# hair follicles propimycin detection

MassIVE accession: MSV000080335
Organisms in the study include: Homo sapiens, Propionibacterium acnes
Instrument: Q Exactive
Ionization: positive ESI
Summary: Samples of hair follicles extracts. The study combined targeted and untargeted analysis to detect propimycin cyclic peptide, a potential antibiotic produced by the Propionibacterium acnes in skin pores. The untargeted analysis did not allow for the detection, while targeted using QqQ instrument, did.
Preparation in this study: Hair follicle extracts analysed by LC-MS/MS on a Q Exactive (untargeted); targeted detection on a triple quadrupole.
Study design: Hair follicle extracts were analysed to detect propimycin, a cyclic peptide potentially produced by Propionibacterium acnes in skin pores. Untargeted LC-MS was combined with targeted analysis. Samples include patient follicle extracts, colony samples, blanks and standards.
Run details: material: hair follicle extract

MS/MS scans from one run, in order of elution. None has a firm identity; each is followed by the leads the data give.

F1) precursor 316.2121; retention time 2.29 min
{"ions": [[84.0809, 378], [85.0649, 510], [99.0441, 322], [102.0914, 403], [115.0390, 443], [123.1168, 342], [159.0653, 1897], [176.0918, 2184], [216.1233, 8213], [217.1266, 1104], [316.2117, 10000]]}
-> [M+H]+ of C16H29NO5; best candidate, uncertain: COC(=O)CCC(=O)OCCN1C(C)(C)CC(O)CC1(C)C. Estimated probability 0.66.
Peak assignments: 84.0809 C5H10N+; 85.0649 C5H9O+; 102.0914 C5H12NO+; 115.0390 C5H7O3+; 159.0653 C7H11O4+ (loss of C9H19NO); 176.0918 C7H14NO4+ (loss of C9H16O); 216.1233 C10H18NO4+ (loss of C6H12O); 316.2117 C16H30NO5+ (precursor)
Chance of each structure for C16H29NO5 [M+H]+: COC(=O)CCC(=O)OCCN1C(C)(C)CC(O)CC1(C)C: 0.66; C=C(CC(=O)OC)OOCCN1C(C)(C)CC(O)CC1(C)C: 0.06; COC(=O)CCC(=O)OCCN1C(C)(C)CCC(O)C1(C)C: 0.03; something else: 0.25

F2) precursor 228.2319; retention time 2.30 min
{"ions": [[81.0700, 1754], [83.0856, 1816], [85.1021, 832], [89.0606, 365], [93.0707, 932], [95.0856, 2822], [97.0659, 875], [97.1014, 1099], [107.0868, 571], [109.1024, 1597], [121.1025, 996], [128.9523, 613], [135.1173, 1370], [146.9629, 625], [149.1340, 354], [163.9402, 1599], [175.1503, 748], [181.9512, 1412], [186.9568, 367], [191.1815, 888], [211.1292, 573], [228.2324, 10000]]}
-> Tentative composition C14H30NO+.

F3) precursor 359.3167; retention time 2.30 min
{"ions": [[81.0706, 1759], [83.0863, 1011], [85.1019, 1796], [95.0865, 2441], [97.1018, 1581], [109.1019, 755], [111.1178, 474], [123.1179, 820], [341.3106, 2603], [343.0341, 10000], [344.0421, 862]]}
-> Ion formula C21H43O4+; adduct and structure open.

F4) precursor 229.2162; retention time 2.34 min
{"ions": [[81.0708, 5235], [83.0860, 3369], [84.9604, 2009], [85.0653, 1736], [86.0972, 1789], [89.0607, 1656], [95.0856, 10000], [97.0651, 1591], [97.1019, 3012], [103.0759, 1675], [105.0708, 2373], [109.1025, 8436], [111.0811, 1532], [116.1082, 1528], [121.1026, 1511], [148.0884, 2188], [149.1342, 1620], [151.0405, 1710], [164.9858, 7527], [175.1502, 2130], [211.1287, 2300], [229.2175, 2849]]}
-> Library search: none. No confident formula. By mass alone: 103.0759 C5H11O2+, 97.1019 C7H13+, 85.0653 C5H9O+, 83.0860 C6H11+.

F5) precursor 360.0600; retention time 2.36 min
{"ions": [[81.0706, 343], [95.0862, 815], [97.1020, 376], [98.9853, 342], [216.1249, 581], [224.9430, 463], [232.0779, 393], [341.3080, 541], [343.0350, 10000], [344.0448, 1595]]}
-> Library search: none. No confident formula. Mass differences fit NH3 to 343.0350. By mass alone: 95.0862 C7H11+.

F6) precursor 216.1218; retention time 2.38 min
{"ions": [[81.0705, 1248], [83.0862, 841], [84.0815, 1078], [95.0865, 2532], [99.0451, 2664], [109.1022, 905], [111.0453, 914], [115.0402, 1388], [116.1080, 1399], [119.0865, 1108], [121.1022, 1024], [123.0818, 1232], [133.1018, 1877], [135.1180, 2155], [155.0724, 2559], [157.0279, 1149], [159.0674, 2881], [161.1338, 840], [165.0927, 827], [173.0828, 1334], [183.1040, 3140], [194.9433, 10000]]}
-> Tentative composition C10H18NO4+. This scan alone may not settle the call.

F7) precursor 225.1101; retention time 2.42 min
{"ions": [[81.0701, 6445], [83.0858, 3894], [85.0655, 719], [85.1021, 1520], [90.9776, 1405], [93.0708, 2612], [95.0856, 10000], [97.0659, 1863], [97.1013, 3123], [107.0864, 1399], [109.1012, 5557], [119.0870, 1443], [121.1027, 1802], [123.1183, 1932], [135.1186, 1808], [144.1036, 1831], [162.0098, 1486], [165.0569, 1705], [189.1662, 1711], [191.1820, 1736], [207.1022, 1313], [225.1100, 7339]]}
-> Tentative composition C10H18NaO4+. This spectrum alone may not be enough to confirm it. Estimated probability 0.66.
Peak assignments: 81.0701 C6H9+ (loss of C4H9NaO4); 83.0858 C6H11+ (loss of C4H7NaO4); 85.0655 C5H9O+ (loss of C5H9NaO3); 85.1021 C6H13+ (loss of C4H5NaO4); 93.0708 C7H9+ (loss of C3H9NaO4); 95.0856 C7H11+ (loss of C3H7NaO4); 97.1013 C7H13+ (loss of C3H5NaO4); 107.0864 C8H11+ (loss of C2H7NaO4); 109.1012 C8H13+ (loss of C2H5NaO4); 225.1100 C10H18NaO4+ (precursor)

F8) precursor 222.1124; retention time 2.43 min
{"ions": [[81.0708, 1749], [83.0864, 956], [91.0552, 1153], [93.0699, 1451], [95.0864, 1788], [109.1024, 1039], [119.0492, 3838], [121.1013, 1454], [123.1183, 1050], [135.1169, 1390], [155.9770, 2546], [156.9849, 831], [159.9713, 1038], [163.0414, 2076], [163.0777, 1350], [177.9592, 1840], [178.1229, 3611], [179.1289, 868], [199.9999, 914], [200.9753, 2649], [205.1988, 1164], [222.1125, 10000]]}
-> Ion formula C12H16NO3+; adduct and structure open.

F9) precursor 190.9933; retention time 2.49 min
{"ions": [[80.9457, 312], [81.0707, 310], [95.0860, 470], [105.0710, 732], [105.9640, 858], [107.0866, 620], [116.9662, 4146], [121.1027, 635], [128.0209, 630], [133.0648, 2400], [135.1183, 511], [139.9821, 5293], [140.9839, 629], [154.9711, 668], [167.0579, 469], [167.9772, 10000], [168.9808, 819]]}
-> Reads as inorganic or metal-containing ion. Estimated probability 0.80.

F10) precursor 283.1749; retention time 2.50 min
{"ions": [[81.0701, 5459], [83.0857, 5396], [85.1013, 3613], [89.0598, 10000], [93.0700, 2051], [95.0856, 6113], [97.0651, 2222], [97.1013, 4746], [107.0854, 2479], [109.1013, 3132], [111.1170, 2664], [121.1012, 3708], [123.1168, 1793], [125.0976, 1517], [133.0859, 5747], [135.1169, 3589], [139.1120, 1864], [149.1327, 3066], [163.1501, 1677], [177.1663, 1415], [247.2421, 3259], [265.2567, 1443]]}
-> Likely Hexaethylene glycol, OCCOCCOCCOCCOCCOCCO (C12H26O7, [M+H]+). This scan alone may not settle the call. Estimated probability 0.75.
Peak assignments: 81.0701 C6H9+; 83.0857 C6H11+; 85.1013 C6H13+ (loss of C6H14O7); 89.0598 C4H9O2+ (loss of C8H18O5); 93.0700 C7H9+ (loss of C5H18O7); 95.0856 C7H11+ (loss of C5H16O7); 97.0651 C6H9O+ (loss of C6H18O6); 97.1013 C7H13+ (loss of C5H14O7); 107.0854 C8H11+ (loss of C4H16O7); 109.1013 C8H13+ (loss of C4H14O7); 111.1170 C8H15+ (loss of C4H12O7); 133.0859 C6H13O3+ (loss of C6H14O4); 139.1120 C9H15O+ (loss of C3H12O6); 149.1327 C11H17+ (loss of CH10O7)
Chance of each structure for C12H26O7 [M+H]+: Hexaethylene glycol, OCCOCCOCCOCCOCCOCCO: 0.75; something else: 0.25

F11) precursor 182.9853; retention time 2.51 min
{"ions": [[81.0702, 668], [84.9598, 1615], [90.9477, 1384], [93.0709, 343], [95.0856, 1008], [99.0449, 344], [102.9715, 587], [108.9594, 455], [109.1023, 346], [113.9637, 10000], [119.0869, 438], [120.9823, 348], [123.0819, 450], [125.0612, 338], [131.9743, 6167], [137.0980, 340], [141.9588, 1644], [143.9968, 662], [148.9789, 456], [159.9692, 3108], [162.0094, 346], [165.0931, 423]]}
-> Reads as inorganic or metal-containing ion. Estimated probability 0.80.

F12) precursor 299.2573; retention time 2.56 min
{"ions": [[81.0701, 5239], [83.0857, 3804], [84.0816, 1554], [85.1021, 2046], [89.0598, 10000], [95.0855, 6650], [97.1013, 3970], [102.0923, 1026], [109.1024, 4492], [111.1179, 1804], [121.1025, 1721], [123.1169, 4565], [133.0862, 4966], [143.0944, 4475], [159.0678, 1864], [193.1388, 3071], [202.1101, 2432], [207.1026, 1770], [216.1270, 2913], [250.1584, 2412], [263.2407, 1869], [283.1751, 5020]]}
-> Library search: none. No confident formula. By mass alone: 133.0862 C6H13O3+, 97.1013 C7H13+, 95.0855 C7H11+, 89.0598 C4H9O2+, 85.1021 C6H13+, 84.0816 C5H10N+, 83.0857 C6H11+, 81.0701 C6H9+.

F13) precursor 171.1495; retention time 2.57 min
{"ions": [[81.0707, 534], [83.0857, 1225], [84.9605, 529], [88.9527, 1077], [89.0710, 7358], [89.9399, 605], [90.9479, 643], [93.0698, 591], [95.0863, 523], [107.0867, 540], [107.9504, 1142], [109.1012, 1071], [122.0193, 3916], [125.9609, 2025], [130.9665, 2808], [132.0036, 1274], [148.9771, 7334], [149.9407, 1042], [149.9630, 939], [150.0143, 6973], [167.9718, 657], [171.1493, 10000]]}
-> Tentative composition C9H19N2O+. This spectrum alone may not be enough to confirm it. Much of the strong signal is not assigned to this ion.

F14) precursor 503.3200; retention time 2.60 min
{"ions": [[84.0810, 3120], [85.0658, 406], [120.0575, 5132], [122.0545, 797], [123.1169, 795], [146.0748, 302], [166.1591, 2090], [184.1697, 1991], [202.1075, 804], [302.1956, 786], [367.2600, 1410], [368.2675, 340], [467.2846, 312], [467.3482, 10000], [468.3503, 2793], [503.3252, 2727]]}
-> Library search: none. No confident formula. By mass alone: 166.1591 C11H20N+, 84.0810 C5H10N+.

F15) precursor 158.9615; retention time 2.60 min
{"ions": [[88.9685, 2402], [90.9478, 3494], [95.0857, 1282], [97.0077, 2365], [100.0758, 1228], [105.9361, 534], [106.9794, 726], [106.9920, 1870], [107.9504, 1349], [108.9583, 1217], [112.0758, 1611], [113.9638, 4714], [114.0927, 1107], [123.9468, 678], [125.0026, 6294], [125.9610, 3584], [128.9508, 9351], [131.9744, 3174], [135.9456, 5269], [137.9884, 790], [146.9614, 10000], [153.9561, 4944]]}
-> Reads as inorganic or metal-containing ion. Estimated probability 0.80.

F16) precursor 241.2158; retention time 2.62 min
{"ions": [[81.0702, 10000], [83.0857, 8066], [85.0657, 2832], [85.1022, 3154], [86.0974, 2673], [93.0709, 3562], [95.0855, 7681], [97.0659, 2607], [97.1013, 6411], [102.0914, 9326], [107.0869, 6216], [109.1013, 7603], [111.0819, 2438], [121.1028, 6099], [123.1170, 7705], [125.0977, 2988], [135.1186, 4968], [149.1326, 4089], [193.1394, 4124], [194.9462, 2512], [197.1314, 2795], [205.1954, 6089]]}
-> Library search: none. No confident formula. Mass differences fit 2 H2O to 205.1954. By mass alone: 109.1013 C8H13+, 97.1013 C7H13+, 95.0855 C7H11+, 85.0657 C5H9O+, 83.0857 C6H11+, 81.0702 C6H9+.

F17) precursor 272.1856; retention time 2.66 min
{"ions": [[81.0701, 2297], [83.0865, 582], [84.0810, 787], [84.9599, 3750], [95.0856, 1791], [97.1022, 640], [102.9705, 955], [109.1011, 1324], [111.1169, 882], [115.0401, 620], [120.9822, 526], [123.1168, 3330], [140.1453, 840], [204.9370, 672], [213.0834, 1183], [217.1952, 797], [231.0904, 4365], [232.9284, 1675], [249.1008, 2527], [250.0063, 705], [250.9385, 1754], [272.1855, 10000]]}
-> Tentative composition C14H26NO4+.

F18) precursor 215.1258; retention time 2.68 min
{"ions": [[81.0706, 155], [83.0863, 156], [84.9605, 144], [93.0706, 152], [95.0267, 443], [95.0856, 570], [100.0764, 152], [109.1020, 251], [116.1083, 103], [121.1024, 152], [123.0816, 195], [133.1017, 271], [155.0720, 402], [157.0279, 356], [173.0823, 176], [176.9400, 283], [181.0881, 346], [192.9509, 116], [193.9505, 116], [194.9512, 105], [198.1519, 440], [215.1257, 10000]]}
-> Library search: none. No confident formula.

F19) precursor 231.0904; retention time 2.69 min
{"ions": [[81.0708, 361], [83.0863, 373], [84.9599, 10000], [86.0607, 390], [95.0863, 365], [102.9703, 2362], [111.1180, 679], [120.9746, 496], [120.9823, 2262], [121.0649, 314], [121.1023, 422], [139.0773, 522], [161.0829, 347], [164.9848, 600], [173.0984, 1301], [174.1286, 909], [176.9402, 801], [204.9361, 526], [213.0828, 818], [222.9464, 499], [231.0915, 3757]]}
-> Probably not a sample metabolite as such: calcium adduct ion, CaC9H19O4+. Estimated probability 0.54.

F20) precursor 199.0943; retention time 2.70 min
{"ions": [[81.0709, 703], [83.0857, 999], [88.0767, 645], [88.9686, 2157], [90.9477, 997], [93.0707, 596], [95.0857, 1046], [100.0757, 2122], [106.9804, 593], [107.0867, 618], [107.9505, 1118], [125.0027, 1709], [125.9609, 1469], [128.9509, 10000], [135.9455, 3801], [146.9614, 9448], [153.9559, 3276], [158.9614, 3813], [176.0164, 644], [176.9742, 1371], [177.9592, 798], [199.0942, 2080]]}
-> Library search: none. No confident formula. By mass alone: 83.0857 C6H11+.

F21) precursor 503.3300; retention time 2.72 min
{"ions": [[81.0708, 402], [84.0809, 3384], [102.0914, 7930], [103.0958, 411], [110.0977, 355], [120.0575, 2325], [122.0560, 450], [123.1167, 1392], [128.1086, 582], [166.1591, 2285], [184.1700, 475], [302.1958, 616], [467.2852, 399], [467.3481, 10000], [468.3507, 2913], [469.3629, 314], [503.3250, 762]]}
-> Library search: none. No confident formula. By mass alone: 166.1591 C11H20N+, 84.0809 C5H10N+.

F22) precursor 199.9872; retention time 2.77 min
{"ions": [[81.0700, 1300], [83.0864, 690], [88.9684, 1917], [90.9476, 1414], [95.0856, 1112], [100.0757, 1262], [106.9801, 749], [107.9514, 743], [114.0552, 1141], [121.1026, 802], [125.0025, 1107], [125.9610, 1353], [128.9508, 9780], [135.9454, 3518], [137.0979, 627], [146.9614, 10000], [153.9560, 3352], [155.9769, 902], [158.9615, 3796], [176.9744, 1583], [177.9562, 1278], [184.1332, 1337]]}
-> Reads as inorganic or metal-containing ion. Estimated probability 0.80.
